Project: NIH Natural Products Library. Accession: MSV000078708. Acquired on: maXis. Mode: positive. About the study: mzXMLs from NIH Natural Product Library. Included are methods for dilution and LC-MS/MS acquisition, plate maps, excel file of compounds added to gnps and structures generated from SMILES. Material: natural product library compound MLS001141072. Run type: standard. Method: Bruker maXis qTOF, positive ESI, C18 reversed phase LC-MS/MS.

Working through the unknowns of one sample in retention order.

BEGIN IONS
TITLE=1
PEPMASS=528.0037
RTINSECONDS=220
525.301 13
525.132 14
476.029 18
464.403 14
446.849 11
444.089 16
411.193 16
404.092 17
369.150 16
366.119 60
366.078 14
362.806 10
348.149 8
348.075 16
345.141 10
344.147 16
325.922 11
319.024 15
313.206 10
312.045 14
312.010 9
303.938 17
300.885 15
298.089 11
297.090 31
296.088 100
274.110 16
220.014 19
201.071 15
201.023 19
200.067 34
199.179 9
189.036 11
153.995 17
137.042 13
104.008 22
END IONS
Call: Tentative formulas, best first: C18H24BrKN3O4S2+, score 0.23. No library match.

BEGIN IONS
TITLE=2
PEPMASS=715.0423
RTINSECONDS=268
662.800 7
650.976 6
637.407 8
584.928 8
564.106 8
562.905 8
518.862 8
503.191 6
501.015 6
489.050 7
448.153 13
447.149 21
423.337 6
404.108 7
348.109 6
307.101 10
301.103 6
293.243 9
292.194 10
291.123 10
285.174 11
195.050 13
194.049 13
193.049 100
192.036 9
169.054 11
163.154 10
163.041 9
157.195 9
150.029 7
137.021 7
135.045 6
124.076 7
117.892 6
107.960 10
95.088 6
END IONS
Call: Low-mass fragments fit 163.154 C6H19N4O+, 157.195 C11H25+, 95.088 C7H11+. No formula scored well. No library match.

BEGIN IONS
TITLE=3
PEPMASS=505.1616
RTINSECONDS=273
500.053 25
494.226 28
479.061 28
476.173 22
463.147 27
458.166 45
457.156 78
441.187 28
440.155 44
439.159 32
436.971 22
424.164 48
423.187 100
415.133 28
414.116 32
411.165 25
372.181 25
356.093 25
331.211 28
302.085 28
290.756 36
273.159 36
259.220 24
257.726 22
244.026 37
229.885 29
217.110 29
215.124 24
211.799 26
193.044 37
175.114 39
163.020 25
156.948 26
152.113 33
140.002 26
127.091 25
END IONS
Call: Losses from the precursor: C8H13NO5 to 302.085. No formula scored well. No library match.
